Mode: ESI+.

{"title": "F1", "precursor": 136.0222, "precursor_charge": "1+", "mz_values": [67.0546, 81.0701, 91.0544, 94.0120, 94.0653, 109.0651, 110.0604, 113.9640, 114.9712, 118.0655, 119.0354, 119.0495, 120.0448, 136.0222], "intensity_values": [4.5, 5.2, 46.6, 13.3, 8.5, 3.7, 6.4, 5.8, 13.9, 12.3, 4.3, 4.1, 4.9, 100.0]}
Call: Best ion formula, uncertain: C7H6NS+. The call may need more than this one scan. Retention 0.1 min.

{"title": "F2", "precursor": 161.0923, "precursor_charge": "1+", "mz_values": [72.0447, 73.0287, 84.0446, 84.0810, 84.9599, 87.0442, 90.0551, 98.0602, 102.0552, 103.0242, 116.0710, 130.0504, 133.0351, 151.0455], "intensity_values": [16.3, 16.5, 65.7, 16.8, 73.9, 15.5, 27.3, 23.8, 18.5, 18.3, 47.1, 16.2, 100.0, 29.5], "annotation": ["C3H6NO+", "C3H5O2+", "C4H6NO+", "C5H10N+", "", "C4H7O2+", "C3H8NO2+", "C5H8NO+", "C4H8NO2+", "", "C5H10NO2+", "C5H8NO3+", "", ""]}
Call: C6H13N2O3+; most likely C6H12N2O3 as [M+H]+. No structure assigned. Retention 0.3 min.

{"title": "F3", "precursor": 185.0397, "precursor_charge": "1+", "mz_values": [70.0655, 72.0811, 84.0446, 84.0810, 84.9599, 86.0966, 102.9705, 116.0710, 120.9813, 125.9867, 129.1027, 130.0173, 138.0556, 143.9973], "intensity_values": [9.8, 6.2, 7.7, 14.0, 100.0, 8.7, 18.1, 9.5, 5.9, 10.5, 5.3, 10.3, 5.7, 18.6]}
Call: By mass alone: 138.0556 C7H8NO2+, 84.0446 C4H6NO+, 70.0655 C4H8N+. No confident formula. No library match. Retention 0.3 min.

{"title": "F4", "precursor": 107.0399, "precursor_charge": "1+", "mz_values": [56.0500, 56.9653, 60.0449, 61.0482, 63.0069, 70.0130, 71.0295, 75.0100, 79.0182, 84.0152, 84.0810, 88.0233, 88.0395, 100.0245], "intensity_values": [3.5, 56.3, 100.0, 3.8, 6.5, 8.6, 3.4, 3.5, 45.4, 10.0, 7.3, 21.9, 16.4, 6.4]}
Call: By mass alone: 60.0449 C2H6NO+. No confident formula. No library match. Retention 0.3 min.

{"title": "F5", "precursor": 389.2398, "precursor_charge": "1+", "mz_values": [72.0812, 84.0446, 84.0810, 86.0966, 102.0552, 110.0716, 129.1027, 130.0869, 147.1133, 175.1195, 197.1293, 215.1394, 371.2294, 389.2406], "intensity_values": [26.2, 13.6, 100.0, 88.8, 12.7, 14.5, 95.7, 80.9, 89.1, 16.7, 22.7, 34.1, 40.0, 18.7], "annotation": ["C4H10N+", "C4H6NO+", "C5H10N+", "C5H12N+", "C4H8NO2+", "C5H8N3+", "C6H13N2O+", "C6H12NO2+", "C6H15N2O2+", "C6H15N4O2+", "C10H17N2O2+", "C10H19N2O3+", "C17H31N4O5+", "precursor"]}
Call: Tentatively glutamylleucyllysine, CC(C)CC(NC(=O)C(N)CCC(=O)O)C(=O)NC(CCCCN)C(=O)O or a related isomer (C17H32N4O6, [M+H]+). Retention 0.4 min.
Chance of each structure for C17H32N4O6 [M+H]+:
glutamylleucyllysine, CC(C)CC(NC(=O)C(N)CCC(=O)O)C(=O)NC(CCCCN)C(=O)O: 0.21
leucylglutamyllysine, CC(C)CC(N)C(=O)NC(CCC(=O)O)C(=O)NC(CCCCN)C(=O)O: 0.09
glutamylisoleucyllysine, CCC(C)C(NC(=O)C(N)CCC(=O)O)C(=O)NC(CCCCN)C(=O)O: 0.06
IEK, CCC(C)C(N)C(=O)NC(CCC(=O)O)C(=O)NC(CCCCN)C(=O)O: 0.04
none of these: 0.60

{"title": "F6", "precursor": 207.0805, "precursor_charge": "1+", "mz_values": [70.0655, 72.0812, 84.0811, 84.9600, 86.0967, 104.0531, 113.0713, 129.1028, 130.0869, 133.0324, 143.9974, 147.1134, 150.0588, 159.0768], "intensity_values": [28.6, 46.7, 51.1, 97.1, 100.0, 59.0, 80.3, 32.7, 33.8, 46.3, 29.9, 36.1, 89.6, 49.3], "annotation": ["C4H8N+", "C4H10N+", "C5H10N+", "", "C5H12N+", "C4H10NS+", "C5H9N2O+", "C6H13N2O+", "C6H12NO2+", "C5H9O2S+", "", "C6H15N2O2+", "C5H12NO2S+", "C6H11N2O3+"]}
Call: Best ion formula, uncertain: C7H15N2O3S+. The call may need more than this one scan. Retention 0.4 min.
Chance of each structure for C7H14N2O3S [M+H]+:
Glycylmethionine, CSCCC(NC(=O)CN)C(=O)O: 0.46
none of these: 0.54

{"title": "F7", "precursor": 343.1996, "precursor_charge": "1+", "mz_values": [70.0655, 72.0811, 84.0810, 86.0966, 110.0716, 116.0710, 129.1027, 130.0868, 143.1184, 156.0770, 183.1135, 196.0614, 228.1346, 231.0979], "intensity_values": [66.7, 34.8, 25.0, 100.0, 18.1, 43.8, 15.9, 9.3, 9.1, 12.8, 15.8, 9.4, 21.3, 12.9], "annotation": ["C4H8N+", "C4H10N+", "C5H10N+", "C5H12N+", "C5H8N3+", "C5H10NO2+", "C6H13N2O+", "C6H12NO2+", "C7H15N2O+", "C6H10N3O2+", "C9H15N2O2+", "C9H10NO4+", "C10H18N3O3+", "C9H15N2O5+"]}
Call: Tentatively Leu-Asn-Pro, CC(C)CC(N)C(=O)NC(CC(N)=O)C(=O)N1CCCC1C(=O)O or a related isomer (C15H26N4O5, [M+H]+). Retention 0.7 min.
Chance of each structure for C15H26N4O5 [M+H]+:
Leu-Asn-Pro, CC(C)CC(N)C(=O)NC(CC(N)=O)C(=O)N1CCCC1C(=O)O: 0.38
Ile-Asn-Pro, CCC(C)C(N)C(=O)NC(CC(N)=O)C(=O)N1CCCC1C(=O)O: 0.07
none of these: 0.55

{"title": "F8", "precursor": 270.1927, "precursor_charge": "1+", "mz_values": [70.0655, 72.0812, 84.0810, 86.0966, 116.0710, 129.1027, 140.0713, 147.1133, 165.0551, 183.1499, 211.1448, 224.1285, 231.1708, 270.1931], "intensity_values": [41.1, 58.1, 26.9, 100.0, 24.7, 19.0, 22.0, 12.9, 14.7, 18.5, 58.3, 20.9, 16.4, 64.3], "annotation": ["C4H8N+", "C4H10N+", "C5H10N+", "C5H12N+", "C5H10NO2+", "C6H13N2O+", "C7H10NO2+", "C6H15N2O2+", "", "C10H19N2O+", "C11H19N2O2+", "", "", "precursor"]}
Call: Best ion formula, uncertain: C12H24N5O2+. Retention 0.9 min.

{"title": "F9", "precursor": 352.1870, "precursor_charge": "1+", "mz_values": [70.0656, 72.0812, 84.0810, 86.0966, 116.0710, 120.0813, 136.0764, 143.1185, 161.0923, 165.0550, 166.0867, 171.1132, 182.0819, 189.0877], "intensity_values": [12.2, 99.2, 19.2, 40.8, 17.2, 69.1, 34.0, 100.0, 11.9, 14.4, 11.7, 39.1, 28.1, 12.7], "annotation": ["C4H8N+", "C4H10N+", "C5H10N+", "C5H12N+", "C5H10NO2+", "C8H10N+", "C8H10NO+", "C7H15N2O+", "C6H13N2O3+", "C9H9O3+", "C9H12NO2+", "C8H15N2O2+", "C9H12NO3+", "C7H13N2O4+"]}
Call: Tentatively Val-Ala-Tyr, CC(NC(=O)C(N)C(C)C)C(=O)NC(Cc1ccc(O)cc1)C(=O)O or a related isomer (C17H25N3O5, [M+H]+). Retention 1.3 min.
Chance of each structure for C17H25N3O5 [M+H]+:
Val-Ala-Tyr, CC(NC(=O)C(N)C(C)C)C(=O)NC(Cc1ccc(O)cc1)C(=O)O: 0.36
Ala-Val-Tyr, CC(N)C(=O)NC(C(=O)NC(Cc1ccc(O)cc1)C(=O)O)C(C)C: 0.03
none of these: 0.61

{"title": "F10", "precursor": 394.1970, "precursor_charge": "1+", "mz_values": [70.0655, 72.0811, 74.0604, 84.0810, 86.0966, 110.0716, 120.0812, 121.0845, 129.1027, 136.0763, 148.0609, 219.1496, 220.1530, 247.1446], "intensity_values": [15.6, 57.1, 7.7, 13.4, 33.2, 10.1, 100.0, 9.1, 12.8, 15.8, 11.5, 43.6, 7.3, 13.2], "annotation": ["C4H8N+", "C4H10N+", "C3H8NO+", "C5H10N+", "C5H12N+", "C5H8N3+", "C8H10N+", "", "C6H13N2O+", "C8H10NO+", "C5H10NO4+", "C13H19N2O+", "", "C14H19N2O2+"]}
Call: Tentatively Val-Phe-Glu, CC(C)C(N)C(=O)NC(Cc1ccccc1)C(=O)NC(CCC(=O)O)C(=O)O or a related isomer (C19H27N3O6, [M+H]+). Retention 1.5 min.
Chance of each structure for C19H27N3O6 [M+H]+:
Val-Phe-Glu, CC(C)C(N)C(=O)NC(Cc1ccccc1)C(=O)NC(CCC(=O)O)C(=O)O: 0.54
none of these: 0.46

{"title": "F11", "precursor": 703.3644, "precursor_charge": "1+", "mz_values": [70.0655, 72.0811, 84.0446, 84.0809, 86.0966, 101.0712, 110.0715, 116.0709, 129.1027, 131.1184, 145.0613, 242.1502, 260.0881, 331.1252], "intensity_values": [22.2, 18.0, 7.9, 7.2, 100.0, 7.2, 9.1, 8.8, 9.6, 20.7, 8.2, 15.6, 16.2, 9.1], "annotation": ["C4H8N+", "C4H10N+", "C4H6NO+", "C5H10N+", "C5H12N+", "C4H9N2O+", "C5H8N3+", "C5H10NO2+", "C6H13N2O+", "C6H15N2O+", "C5H9N2O3+", "C11H20N3O3+", "C9H14N3O6+", ""]}
Call: C29H51N8O12+; most likely C29H50N8O12 as [M+H]+. No structure assigned. Retention 1.9 min.

{"title": "F12", "precursor": 237.1238, "precursor_charge": "1+", "mz_values": [72.0812, 84.0810, 86.0966, 114.0666, 120.0812, 121.0652, 121.0845, 159.0654, 163.0756, 166.0867, 177.1028, 180.1024, 181.1057, 237.1236], "intensity_values": [4.0, 12.3, 10.3, 10.4, 100.0, 5.5, 8.6, 7.7, 4.1, 7.6, 29.6, 54.0, 5.3, 4.2], "annotation": ["C4H10N+", "C5H10N+", "C5H12N+", "", "C8H10N+", "C8H9O+", "", "", "C10H11O2+", "C9H12NO2+", "C10H13N2O+", "C10H14NO2+", "", "precursor"]}
Call: [M+H]+ of C12H16N2O3; probably methyl (2S)-2-[(2-aminoacetyl)amino]-3-phenylpropanoate, COC(=O)C(Cc1ccccc1)NC(=O)CN or a near isomer. Retention 2.0 min.
Chance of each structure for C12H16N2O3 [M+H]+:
methyl (2S)-2-[(2-aminoacetyl)amino]-3-phenylpropanoate, COC(=O)C(Cc1ccccc1)NC(=O)CN: 0.72
none of these: 0.28

{"title": "F13", "precursor": 488.2724, "precursor_charge": "1+", "mz_values": [70.0655, 72.0811, 84.0810, 86.0966, 120.0812, 129.1027, 148.0608, 155.1182, 183.1135, 200.1402, 201.1242, 215.1394, 228.1345, 261.1448], "intensity_values": [14.9, 21.0, 7.7, 100.0, 8.4, 6.2, 7.7, 7.8, 9.2, 43.9, 6.2, 5.7, 19.1, 17.7], "annotation": ["C4H8N+", "C4H10N+", "C5H10N+", "C5H12N+", "C8H10N+", "C6H13N2O+", "C5H10NO4+", "C8H15N2O+", "C9H15N2O2+", "C9H18N3O2+", "C9H17N2O3+", "C10H19N2O3+", "C10H18N3O3+", "C11H21N2O5+"]}
Call: C21H38N5O8+; most likely C21H37N5O8 as [M+H]+. No structure assigned. Retention 2.0 min.

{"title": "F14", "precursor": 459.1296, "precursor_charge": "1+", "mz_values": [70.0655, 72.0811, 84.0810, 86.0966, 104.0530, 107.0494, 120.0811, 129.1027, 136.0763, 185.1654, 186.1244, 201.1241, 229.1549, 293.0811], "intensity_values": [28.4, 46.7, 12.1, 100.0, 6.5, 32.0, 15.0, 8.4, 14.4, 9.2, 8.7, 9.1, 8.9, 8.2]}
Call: By mass alone: 136.0763 C8H10NO+, 129.1027 C6H13N2O+, 120.0811 C8H10N+, 107.0494 C7H7O+, 86.0966 C5H12N+, 84.0810 C5H10N+, 72.0811 C4H10N+, 70.0655 C4H8N+. Commonly read as 86.0966 (leucine or isoleucine immonium), 70.0655 (proline immonium), though other structures fit. Tentative formulas, best first: C16H23N6O8S+ (score 0.08, explains 100%). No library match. Retention 2.4 min.

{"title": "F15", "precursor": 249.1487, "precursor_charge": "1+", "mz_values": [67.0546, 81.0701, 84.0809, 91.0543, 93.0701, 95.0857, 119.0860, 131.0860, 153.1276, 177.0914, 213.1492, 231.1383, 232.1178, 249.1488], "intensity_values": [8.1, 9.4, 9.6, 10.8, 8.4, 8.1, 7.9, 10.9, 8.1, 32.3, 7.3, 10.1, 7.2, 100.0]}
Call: Neutral losses: H2O to 231.1383. By mass alone: 153.1276 C10H17O+, 131.0860 C10H11+, 119.0860 C9H11+, 95.0857 C7H11+, 93.0701 C7H9+, 91.0543 C7H7+, 84.0809 C5H10N+, 81.0701 C6H9+, 67.0546 C5H7+. Commonly read as 91.0543 (benzyl or tropylium), 84.0809 (lysine or pipecolate immonium), though other structures fit. No confident formula. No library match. Retention 2.6 min.

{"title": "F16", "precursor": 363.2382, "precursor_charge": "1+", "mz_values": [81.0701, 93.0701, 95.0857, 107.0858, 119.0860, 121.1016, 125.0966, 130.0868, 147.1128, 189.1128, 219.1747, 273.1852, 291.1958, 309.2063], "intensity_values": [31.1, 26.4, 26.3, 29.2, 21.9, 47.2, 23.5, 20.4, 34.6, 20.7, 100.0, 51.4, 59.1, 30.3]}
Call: Neutral losses: 3 H2O to 309.2063. By mass alone: 147.1128 C6H15N2O2+, 130.0868 C6H12NO2+, 125.0966 C8H13O+, 121.1016 C9H13+, 119.0860 C9H11+, 107.0858 C8H11+, 95.0857 C7H11+, 93.0701 C7H9+, 81.0701 C6H9+. No confident formula. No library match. Retention 3.0 min.

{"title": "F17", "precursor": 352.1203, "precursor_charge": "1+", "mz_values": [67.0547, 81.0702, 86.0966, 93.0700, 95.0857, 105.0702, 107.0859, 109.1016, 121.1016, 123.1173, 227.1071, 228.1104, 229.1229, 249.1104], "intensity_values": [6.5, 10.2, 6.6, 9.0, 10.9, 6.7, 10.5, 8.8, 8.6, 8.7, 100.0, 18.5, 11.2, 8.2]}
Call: By mass alone: 123.1173 C9H15+, 121.1016 C9H13+, 109.1016 C8H13+, 107.0859 C8H11+, 105.0702 C8H9+, 95.0857 C7H11+, 93.0700 C7H9+, 86.0966 C5H12N+, 81.0702 C6H9+, 67.0547 C5H7+. No confident formula. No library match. Retention 3.1 min.

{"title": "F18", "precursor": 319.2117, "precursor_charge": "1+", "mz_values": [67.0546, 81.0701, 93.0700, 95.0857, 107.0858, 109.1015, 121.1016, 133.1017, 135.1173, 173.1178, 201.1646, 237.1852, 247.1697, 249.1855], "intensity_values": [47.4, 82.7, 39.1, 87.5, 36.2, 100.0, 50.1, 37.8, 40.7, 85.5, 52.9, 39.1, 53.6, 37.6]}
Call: By mass alone: 173.1178 C9H17O3+, 109.1015 C8H13+, 107.0858 C8H11+, 95.0857 C7H11+, 93.0700 C7H9+, 81.0701 C6H9+, 67.0546 C5H7+. No confident formula. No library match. Retention 3.1 min.

{"title": "F19", "precursor": 419.1619, "precursor_charge": "1+", "mz_values": [70.0655, 81.0701, 84.0810, 86.0966, 93.0700, 95.0857, 107.0859, 109.1015, 119.0860, 132.0662, 180.1024, 215.1396, 294.1367, 419.1617], "intensity_values": [20.0, 11.4, 11.3, 21.4, 9.6, 13.2, 9.0, 10.3, 11.7, 12.3, 13.8, 9.6, 13.9, 100.0], "annotation": ["C4H8N+", "C6H9+", "C5H10N+", "C5H12N+", "C7H9+", "C7H11+", "C8H11+", "C8H13+", "C9H11+", "C5H10NO3+", "C10H14NO2+", "C10H19N2O3+", "", "precursor"]}
Call: C19H28N2NaO5S+; most likely C19H28N2O5S as [M+Na]+. No structure assigned. Another ion of the same compound would help confirm this. Retention 3.3 min.

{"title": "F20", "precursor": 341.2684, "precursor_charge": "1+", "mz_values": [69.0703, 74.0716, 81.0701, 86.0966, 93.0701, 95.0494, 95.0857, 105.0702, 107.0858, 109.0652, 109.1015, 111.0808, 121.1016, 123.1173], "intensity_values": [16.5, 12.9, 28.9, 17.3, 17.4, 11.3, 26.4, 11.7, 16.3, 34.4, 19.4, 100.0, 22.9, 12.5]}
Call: By mass alone: 123.1173 C9H15+, 121.1016 C9H13+, 111.0808 C7H11O+, 109.1015 C8H13+, 109.0652 C7H9O+, 107.0858 C8H11+, 105.0702 C8H9+, 95.0857 C7H11+, 95.0494 C6H7O+, 93.0701 C7H9+, 86.0966 C5H12N+, 81.0701 C6H9+, 74.0716 C2H8N3+, 69.0703 C5H9+. Commonly read as 86.0966 (leucine or isoleucine immonium), though other structures fit. No confident formula. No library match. Retention 3.4 min.

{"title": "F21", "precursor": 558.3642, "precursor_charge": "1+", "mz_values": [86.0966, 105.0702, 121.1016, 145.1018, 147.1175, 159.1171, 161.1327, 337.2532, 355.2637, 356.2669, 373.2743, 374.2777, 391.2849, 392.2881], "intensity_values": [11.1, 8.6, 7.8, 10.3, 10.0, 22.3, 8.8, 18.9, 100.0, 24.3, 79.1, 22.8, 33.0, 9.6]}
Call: C29H52NO9+; most likely C29H48O9 as [M+NH4]+. No structure assigned. Much of the strong signal is not assigned to this ion. Retention 3.7 min.

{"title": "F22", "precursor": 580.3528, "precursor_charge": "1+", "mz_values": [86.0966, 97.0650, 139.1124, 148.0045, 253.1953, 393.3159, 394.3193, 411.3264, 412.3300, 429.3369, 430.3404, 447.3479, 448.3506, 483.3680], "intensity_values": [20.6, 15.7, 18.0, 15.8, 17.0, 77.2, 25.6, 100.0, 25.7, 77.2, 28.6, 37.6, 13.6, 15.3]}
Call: By mass alone: 139.1124 C9H15O+, 97.0650 C6H9O+, 86.0966 C5H12N+. Commonly read as 86.0966 (leucine or isoleucine immonium), though other structures fit. No confident formula. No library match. Retention 3.8 min.

{"title": "F23", "precursor": 213.1493, "precursor_charge": "1+", "mz_values": [67.0547, 69.0703, 81.0702, 83.0858, 88.0759, 93.0701, 95.0857, 107.0858, 109.1015, 131.9304, 135.1174, 149.1329, 149.9408, 172.9570], "intensity_values": [33.5, 33.9, 51.7, 33.9, 18.1, 34.1, 25.2, 28.0, 18.8, 42.8, 14.6, 48.0, 100.0, 20.4], "annotation": ["C5H7+", "C5H9+", "C6H9+", "C6H11+", "", "C7H9+", "C7H11+", "C8H11+", "C8H13+", "", "C10H15+", "C11H17+", "", ""]}
Call: Ion formula C12H21O3+; adduct and structure open. Retention 3.8 min.

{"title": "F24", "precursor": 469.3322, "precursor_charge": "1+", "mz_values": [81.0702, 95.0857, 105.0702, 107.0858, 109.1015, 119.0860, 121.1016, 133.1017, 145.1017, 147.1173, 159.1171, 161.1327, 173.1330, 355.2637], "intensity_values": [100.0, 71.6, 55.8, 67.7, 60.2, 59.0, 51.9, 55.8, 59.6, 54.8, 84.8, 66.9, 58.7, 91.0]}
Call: By mass alone: 173.1330 C13H17+, 161.1327 C12H17+, 159.1171 C12H15+, 147.1173 C11H15+, 145.1017 C11H13+, 133.1017 C10H13+, 121.1016 C9H13+, 119.0860 C9H11+, 109.1015 C8H13+, 107.0858 C8H11+, 105.0702 C8H9+, 95.0857 C7H11+, 81.0702 C6H9+. No confident formula. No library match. Retention 3.8 min.

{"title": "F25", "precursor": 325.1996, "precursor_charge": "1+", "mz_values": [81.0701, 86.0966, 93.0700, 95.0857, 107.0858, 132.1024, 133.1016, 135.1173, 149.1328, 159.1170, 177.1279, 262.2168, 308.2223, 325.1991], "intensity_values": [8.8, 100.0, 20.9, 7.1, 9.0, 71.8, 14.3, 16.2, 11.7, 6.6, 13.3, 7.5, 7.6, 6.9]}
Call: By mass alone: 159.1170 C12H15+, 149.1328 C11H17+, 135.1173 C10H15+, 133.1016 C10H13+, 132.1024 C6H14NO2+, 107.0858 C8H11+, 95.0857 C7H11+, 93.0700 C7H9+, 86.0966 C5H12N+, 81.0701 C6H9+. Commonly read as 86.0966 (leucine or isoleucine immonium), though other structures fit. No confident formula. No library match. Retention 3.8 min.

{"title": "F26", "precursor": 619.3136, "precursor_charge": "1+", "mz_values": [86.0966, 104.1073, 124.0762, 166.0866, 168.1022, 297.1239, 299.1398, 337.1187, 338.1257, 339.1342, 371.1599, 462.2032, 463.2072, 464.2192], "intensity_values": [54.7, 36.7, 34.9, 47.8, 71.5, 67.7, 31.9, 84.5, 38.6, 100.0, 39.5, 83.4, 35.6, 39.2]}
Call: By mass alone: 124.0762 C7H10NO+, 104.1073 C5H14NO+, 86.0966 C5H12N+. Commonly read as 104.1073 (choline), though other structures fit. No confident formula. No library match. Retention 4.0 min.

{"title": "F27", "precursor": 570.3466, "precursor_charge": "1+", "mz_values": [107.0858, 109.1015, 121.1017, 126.0225, 131.0709, 145.1017, 253.1955, 255.2113, 328.1660, 335.2741, 357.2794, 391.2997, 516.3164, 517.3202], "intensity_values": [45.6, 53.3, 34.6, 62.2, 35.3, 40.4, 100.0, 54.2, 33.9, 57.4, 72.1, 35.2, 70.7, 36.9], "annotation": ["C8H11+", "C8H13+", "C9H13+", "C2H8NO3S+", "C6H11O3+", "C11H13+", "C19H25+", "C19H27+", "", "", "C24H37O2+", "C28H39O+", "C30H46NO4S+", "C27H49O7S+"]}
Call: C30H52NO7S+; most likely C30H51NO7S as [M+H]+. No structure assigned. Retention 4.2 min.

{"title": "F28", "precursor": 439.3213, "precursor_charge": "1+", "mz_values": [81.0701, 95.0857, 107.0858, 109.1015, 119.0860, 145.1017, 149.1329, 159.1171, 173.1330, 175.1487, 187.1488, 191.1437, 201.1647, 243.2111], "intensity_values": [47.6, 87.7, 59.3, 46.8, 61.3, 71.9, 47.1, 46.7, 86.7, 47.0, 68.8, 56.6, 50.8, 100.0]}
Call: By mass alone: 173.1330 C13H17+, 159.1171 C12H15+, 149.1329 C11H17+, 145.1017 C11H13+, 119.0860 C9H11+, 109.1015 C8H13+, 107.0858 C8H11+, 95.0857 C7H11+, 81.0701 C6H9+. No confident formula. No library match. Retention 4.3 min.

{"title": "F29", "precursor": 491.3747, "precursor_charge": "1+", "mz_values": [81.0701, 95.0857, 107.0858, 109.1015, 119.0860, 121.1016, 133.1017, 145.1017, 147.1173, 159.1171, 161.1327, 173.1330, 175.1487, 189.1644], "intensity_values": [71.3, 100.0, 73.0, 65.0, 80.7, 80.3, 70.6, 76.3, 66.5, 89.4, 82.7, 70.2, 68.5, 67.1], "annotation": ["C6H9+", "C7H11+", "C8H11+", "C8H13+", "C9H11+", "C9H13+", "C10H13+", "C11H13+", "C11H15+", "C12H15+", "C12H17+", "C13H17+", "C13H19+", "C14H21+"]}
Call: C30H51O5+; most likely C30H50O5 as [M+H]+. No structure assigned. Likely class: Prenol lipids. Retention 4.3 min.

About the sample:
Organism or sample type: Mus musculus
MS platform: Q-Exactive
Material: feces
Study: assorted dataset
Tags: hypoxia atherosclerosis sleep apnea
